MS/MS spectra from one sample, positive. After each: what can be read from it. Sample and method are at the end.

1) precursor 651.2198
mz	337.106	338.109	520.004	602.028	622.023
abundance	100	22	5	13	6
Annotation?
Best ion formula, uncertain: C36H36NaO10+. Elutes at 12 s.
Assigned peaks: 337.106 = C20H17O5+

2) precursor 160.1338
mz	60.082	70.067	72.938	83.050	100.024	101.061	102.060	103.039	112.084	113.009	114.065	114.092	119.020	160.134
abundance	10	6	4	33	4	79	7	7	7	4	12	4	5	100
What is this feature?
Mass differences fit C3H9N to 101.061. Elutes at 15 s.

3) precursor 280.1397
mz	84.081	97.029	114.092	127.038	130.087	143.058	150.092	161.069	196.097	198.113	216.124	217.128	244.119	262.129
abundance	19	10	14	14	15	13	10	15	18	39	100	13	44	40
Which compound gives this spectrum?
Likely formula C11H21NO7 ([M+H]+, ion C11H22NO7+). Class: Carboxylic acids and derivatives. Elutes at 16 s.
Assigned peaks: 262.129 = C11H20NO6+ (H2O lost); 244.119 = C11H18NO5+ (2 H2O lost); 198.113 = C10H16NO3+ (CH6O4 lost); 196.097 = C10H14NO3+ (CH8O4 lost); 150.092 = C9H12NO+; 130.087 = C6H12NO2+; 127.038 = C6H7O3+; 97.029 = C5H5O2+; 84.081 = C5H10N+
Structure candidates for C11H21NO7 [M+H]+, most likely first: CC(C)C(NCC(=O)C(O)C(O)C(O)CO)C(=O)O, p=0.22; N-(1-Deoxy-1-fructosyl)valine, CC(C)C(NCC1(O)OC(CO)C(O)C1O)C(=O)O, p=0.20; N-(1-deoxy-fructopyranos-1-yl)-valine betaine, CC(C)C(NCC1(O)OCC(O)C(O)C1O)C(=O)O, p=0.19; CC(C)C(NC(C=O)C(O)C(O)C(O)CO)C(=O)O, p=0.08; not listed, p=0.31

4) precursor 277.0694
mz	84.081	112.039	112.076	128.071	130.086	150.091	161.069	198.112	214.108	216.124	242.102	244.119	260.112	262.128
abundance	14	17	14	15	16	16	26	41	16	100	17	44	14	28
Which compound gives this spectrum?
Small ions: 130.086 C6H12NO2+, 128.071 C6H10NO2+, 112.076 C6H10NO+, 112.039 C5H6NO2+, 84.081 C5H10N+. Elutes at 16 s.

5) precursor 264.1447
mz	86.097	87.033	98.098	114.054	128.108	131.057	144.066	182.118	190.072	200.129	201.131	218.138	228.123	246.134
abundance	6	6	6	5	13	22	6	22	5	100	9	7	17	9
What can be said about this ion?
Mass differences fit 2 H2O to 228.123, CH2O2 + H2O to 200.129. Small ions: 144.066 C6H10NO3+. Elutes at 25 s.

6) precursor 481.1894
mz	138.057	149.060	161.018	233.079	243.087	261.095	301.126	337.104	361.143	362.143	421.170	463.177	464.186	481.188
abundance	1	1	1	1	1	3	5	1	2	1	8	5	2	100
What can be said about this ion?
Mass differences fit C2H4O2 to 421.170, C6H12O6 to 301.126. Elutes at 28 s.

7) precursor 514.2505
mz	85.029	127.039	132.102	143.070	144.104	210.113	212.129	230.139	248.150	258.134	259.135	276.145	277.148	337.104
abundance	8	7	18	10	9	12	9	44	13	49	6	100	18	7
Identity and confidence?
Small ions: 143.070 C7H11O3+, 132.102 C6H14NO2+, 127.039 C6H7O3+. Elutes at 39 s.

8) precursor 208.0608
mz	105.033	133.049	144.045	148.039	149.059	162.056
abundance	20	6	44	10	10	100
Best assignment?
Mass differences fit CH2O2 to 162.056, CH2O2 + H2O to 144.045. Elutes at 47 s.

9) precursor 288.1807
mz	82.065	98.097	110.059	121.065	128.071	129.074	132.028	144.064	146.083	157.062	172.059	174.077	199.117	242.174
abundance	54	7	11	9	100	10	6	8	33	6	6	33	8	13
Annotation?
Small ions: 98.097 C6H12N+, 82.065 C5H8N+. Elutes at 179 s.

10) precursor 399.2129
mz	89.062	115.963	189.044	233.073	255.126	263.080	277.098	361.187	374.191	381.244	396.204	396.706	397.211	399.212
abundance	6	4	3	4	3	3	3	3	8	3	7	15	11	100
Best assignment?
No confident match or formula. Elutes at 210 s.

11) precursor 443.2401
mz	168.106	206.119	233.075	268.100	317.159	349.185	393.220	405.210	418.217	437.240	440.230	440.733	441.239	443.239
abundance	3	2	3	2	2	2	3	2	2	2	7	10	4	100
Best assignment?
Unassigned. Elutes at 217 s.

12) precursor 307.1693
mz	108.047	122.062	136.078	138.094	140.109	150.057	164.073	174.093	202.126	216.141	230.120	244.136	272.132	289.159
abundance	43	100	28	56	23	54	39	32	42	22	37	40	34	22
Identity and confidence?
Mass differences fit H2O to 289.159. Elutes at 228 s.

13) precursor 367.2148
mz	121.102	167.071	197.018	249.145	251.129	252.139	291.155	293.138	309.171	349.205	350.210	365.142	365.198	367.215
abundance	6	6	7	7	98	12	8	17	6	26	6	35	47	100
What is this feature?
Mass differences fit H2O to 349.205. Small ions: 121.102 C9H13+. Elutes at 232 s.

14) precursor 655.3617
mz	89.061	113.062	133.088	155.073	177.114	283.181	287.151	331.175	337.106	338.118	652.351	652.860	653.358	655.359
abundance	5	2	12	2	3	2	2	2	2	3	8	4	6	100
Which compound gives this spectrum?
No confident match or formula. Elutes at 233 s.

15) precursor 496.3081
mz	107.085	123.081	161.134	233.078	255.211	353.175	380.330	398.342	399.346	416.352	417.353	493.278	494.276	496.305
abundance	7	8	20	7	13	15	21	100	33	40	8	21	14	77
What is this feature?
Mass differences fit SO3 to 416.352. Small ions: 123.081 C8H11O+, 107.085 C8H11+. Elutes at 262 s.

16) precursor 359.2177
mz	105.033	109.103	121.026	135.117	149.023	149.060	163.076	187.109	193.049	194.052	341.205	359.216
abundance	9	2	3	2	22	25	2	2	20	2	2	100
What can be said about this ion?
Candidate ion formulas, none certain: C20H32NaO4+ (score 0.26, explains 78%). Elutes at 308 s.

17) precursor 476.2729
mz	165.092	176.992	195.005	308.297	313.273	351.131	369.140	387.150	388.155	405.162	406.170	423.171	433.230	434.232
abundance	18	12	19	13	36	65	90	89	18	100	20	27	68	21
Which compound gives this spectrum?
Best ion formula, uncertain: C21H44NNaO7P+. Much of the strong signal is not assigned to this ion. Elutes at 384 s.

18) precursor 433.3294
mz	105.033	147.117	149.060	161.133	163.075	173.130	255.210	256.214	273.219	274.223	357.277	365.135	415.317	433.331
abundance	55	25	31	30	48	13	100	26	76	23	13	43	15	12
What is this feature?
Likely formula C27H44O4 ([M+H]+, ion C27H45O4+). Elutes at 402 s.
Assigned peaks: 433.331 = C27H45O4+ precursor; 357.277 = C24H37O2+ (C3H8O2 lost); 255.210 = C19H27+; 163.075 = C10H11O2+; 149.060 = C9H9O2+; 147.117 = C11H15+; 105.033 = C7H5O+
Structure candidates for C27H44O4 [M+H]+, most likely first: CC1COC(C2(O)OC3CC4C5CCC6CC(O)CCC6(C)C5CCC4(C)C3C2C)C1, p=0.15; CC1COC2(OC3CC4C5CCC6CC(O)CCC6(C)C5CCC4(C)C3C2C)C(O)C1, p=0.08; CC1COC2(OC3CC4C5CCC6CC(O)CCC6(C)C5CCC4(C)C3C2C)C1CO, p=0.06; Barbourgenin, CC1C2C(CC3C4CCC5CC(O)CCC5(C)C4CCC32C)OC12CCC(CO)CO2, p=0.05; CC1C2C(CC3C4CCC5CC(O)CCC5(C)C4C(O)CC32C)OC12CCC(C)(C)O2, p=0.04; not listed, p=0.62

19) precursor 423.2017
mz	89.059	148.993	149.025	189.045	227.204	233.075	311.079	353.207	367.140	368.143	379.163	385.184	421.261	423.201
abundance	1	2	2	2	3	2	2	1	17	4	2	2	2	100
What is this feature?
Mass differences fit C4H8 to 367.140. Small ions: 89.059 C4H9O2+. Elutes at 418 s.

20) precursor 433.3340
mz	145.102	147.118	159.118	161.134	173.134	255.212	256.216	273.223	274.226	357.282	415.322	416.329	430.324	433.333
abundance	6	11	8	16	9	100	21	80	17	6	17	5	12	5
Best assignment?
Candidate ion formulas, none certain: C24H49O4S+ (score 0.27, explains 40%). Elutes at 422 s.

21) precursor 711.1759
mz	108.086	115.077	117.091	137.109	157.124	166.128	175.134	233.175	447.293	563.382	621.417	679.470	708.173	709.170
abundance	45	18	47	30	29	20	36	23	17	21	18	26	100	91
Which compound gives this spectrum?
Small ions: 117.091 C6H13O2+. Elutes at 575 s.

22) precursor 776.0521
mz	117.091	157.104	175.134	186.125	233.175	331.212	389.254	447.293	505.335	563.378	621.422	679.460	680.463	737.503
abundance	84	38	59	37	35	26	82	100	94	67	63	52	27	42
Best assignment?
Small ions: 117.091 C6H13O2+. Elutes at 576 s.

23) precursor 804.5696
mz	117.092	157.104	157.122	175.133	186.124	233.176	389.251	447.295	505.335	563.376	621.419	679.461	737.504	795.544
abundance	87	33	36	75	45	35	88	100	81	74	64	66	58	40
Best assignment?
Small ions: 157.122 C9H17O2+. Elutes at 590 s.

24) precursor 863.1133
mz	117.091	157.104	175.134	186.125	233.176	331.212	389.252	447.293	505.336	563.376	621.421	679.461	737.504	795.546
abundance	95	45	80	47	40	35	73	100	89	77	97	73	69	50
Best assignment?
Small ions: 117.091 C6H13O2+. Elutes at 618 s.

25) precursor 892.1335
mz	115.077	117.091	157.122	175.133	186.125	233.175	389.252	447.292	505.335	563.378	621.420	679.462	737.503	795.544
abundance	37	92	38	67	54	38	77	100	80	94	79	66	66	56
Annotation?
Small ions: 157.122 C9H17O2+, 117.091 C6H13O2+. Elutes at 633 s.

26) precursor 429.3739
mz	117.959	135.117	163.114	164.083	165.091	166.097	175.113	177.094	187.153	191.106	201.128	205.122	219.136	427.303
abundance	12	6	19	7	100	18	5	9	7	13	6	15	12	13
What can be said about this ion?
Small ions: 165.091 C10H13O2+, 135.117 C10H15+. Elutes at 641 s.

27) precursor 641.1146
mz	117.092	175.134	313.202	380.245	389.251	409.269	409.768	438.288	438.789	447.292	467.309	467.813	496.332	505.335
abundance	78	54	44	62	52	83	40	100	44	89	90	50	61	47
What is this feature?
Unknown. Elutes at 662 s.

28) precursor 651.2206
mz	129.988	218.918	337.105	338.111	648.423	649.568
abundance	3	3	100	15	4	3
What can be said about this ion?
Best ion formula, uncertain: C36H36NaO10+. Elutes at 717 s.

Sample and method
Organism or sample type: Homo sapiens
Acquired on: maXis
This injection: treatment: after probiotic supplement; clinical group: pregnant; method: C18 RP-UHPLC, positive, Bruker maXis Impact; material: rectal swab
Study: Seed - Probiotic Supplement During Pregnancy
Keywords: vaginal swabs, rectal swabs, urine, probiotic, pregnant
